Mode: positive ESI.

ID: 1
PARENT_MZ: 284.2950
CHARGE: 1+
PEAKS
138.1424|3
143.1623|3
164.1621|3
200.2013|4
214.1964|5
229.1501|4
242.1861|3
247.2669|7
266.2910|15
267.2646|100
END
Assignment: Ion formula probably C18H38NO+. A better scan would help confirm this. RT = 38.4 min

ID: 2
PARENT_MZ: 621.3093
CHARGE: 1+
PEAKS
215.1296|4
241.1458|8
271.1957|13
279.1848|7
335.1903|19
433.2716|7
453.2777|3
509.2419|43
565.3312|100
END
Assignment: The ion is C33H51O7P2+. A better scan would help confirm this. RT = 39.1 min

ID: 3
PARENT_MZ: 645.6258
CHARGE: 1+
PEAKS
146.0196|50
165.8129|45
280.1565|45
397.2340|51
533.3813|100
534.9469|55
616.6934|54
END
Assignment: Ion formula probably C40H82N2NaO2+. Another ion of the same compound would help confirm this. RT = 38.9 min

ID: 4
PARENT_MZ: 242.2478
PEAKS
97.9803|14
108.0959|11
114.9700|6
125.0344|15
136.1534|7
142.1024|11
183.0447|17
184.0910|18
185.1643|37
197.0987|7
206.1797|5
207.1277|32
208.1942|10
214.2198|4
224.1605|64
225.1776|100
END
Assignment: Ion formula probably C15H32NO+. A better scan would help confirm this. Some main peaks are unassigned, so the spectrum may be mixed. RT = 38.7 min

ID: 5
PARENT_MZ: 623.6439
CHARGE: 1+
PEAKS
184.0731|29
185.0766|5
312.3256|100 C20H42NO+
511.1909|5
END
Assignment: Ion formula probably C40H83N2O2+. Estimated probability 0.70. RT = 39.2 min

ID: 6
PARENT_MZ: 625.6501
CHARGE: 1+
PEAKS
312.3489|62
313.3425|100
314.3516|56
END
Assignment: Ion formula probably C40H83N2O2+. What was isolated is the M+2 isotope of that ion. RT = 38.9 min

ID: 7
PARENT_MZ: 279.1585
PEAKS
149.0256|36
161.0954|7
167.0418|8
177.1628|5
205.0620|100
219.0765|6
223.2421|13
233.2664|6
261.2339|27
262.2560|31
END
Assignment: The ion is C16H23O4+. A better scan would help confirm this. Some main peaks are unassigned, so the spectrum may be mixed. RT = 38.6 min

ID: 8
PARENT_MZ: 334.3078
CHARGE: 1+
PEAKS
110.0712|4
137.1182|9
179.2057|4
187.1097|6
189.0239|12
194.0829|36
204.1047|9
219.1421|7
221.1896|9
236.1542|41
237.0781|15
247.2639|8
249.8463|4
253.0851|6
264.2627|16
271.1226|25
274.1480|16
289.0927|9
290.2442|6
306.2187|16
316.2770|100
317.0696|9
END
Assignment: Ion formula probably C20H41NNaO+. Another ion of the same compound would help confirm this. Some main peaks are unassigned, so the spectrum may be mixed. RT = 38.6 min

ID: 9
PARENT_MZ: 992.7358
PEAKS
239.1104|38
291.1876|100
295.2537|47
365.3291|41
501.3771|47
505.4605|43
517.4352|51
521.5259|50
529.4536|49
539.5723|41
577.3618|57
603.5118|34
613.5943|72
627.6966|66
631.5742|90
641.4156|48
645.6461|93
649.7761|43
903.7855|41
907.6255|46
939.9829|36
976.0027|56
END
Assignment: Ion formula probably C57H102NO12+. A better scan would help confirm this. RT = 38.6 min

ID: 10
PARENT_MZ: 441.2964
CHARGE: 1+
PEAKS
171.0697|7
189.1040|6
243.1449|3
269.2921|7
283.3100|10
287.3227|4
293.1868|3
299.1416|4
301.2254|4
313.3094|5
315.2669|100 C22H35O+
316.2698|8
329.2598|5
345.7581|4
353.3426|3
356.0592|6
381.4426|4
383.4068|5
405.3690|5
409.4591|4
423.3723|39
424.3853|25
END
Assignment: Ion formula probably C26H42NaO4+. Estimated probability 0.63. RT = 39.1 min

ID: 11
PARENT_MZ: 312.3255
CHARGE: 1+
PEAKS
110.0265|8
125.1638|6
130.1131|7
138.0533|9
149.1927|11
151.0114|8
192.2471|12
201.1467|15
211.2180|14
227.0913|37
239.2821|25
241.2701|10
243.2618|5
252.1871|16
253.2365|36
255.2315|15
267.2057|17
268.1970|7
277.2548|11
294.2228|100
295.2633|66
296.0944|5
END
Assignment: The ion is C20H42NO+. A better scan would help confirm this. Some main peaks are unassigned, so the spectrum may be mixed. RT = 38.3 min

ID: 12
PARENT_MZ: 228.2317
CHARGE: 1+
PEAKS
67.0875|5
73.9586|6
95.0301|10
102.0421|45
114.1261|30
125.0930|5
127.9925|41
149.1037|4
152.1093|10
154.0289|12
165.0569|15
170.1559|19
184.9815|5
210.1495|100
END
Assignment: Ion formula probably C14H30NO+. A better scan would help confirm this. Some main peaks are unassigned, so the spectrum may be mixed. RT = 39.1 min

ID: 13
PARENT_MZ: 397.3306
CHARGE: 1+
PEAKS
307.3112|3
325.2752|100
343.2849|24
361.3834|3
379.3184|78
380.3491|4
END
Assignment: The ion is C24H45O4+. A better scan would help confirm this. RT = 39.0 min

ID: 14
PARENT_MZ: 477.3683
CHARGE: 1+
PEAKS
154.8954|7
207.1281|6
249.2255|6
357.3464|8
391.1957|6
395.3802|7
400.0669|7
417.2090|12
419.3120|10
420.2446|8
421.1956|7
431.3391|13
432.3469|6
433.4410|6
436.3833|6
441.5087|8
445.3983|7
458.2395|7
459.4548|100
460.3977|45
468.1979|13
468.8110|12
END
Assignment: Ion formula probably C28H49N2O4+. A better scan would help confirm this. Some main peaks are unassigned, so the spectrum may be mixed. RT = 39.2 min

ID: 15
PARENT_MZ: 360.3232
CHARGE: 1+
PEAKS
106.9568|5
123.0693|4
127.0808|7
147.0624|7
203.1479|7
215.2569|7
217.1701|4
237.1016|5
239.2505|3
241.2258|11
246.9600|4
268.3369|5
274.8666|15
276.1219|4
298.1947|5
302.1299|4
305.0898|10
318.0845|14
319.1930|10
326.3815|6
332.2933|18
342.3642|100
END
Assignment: The ion is C22H43NNaO+. Another ion of the same compound would help confirm this. Some main peaks are unassigned, so the spectrum may be mixed. RT = 38.7 min

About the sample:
Sample origin: Homo sapiens
Instrument: LTQ Orbitrap Velos
Preparation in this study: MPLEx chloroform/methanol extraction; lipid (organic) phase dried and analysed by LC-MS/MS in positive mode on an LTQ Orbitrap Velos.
Run details: time: 7 hours; treatment: MERS-CoV delta16 mutant infection; method: lipidomics, positive mode; material: Calu-3 2B4 cells
Dataset: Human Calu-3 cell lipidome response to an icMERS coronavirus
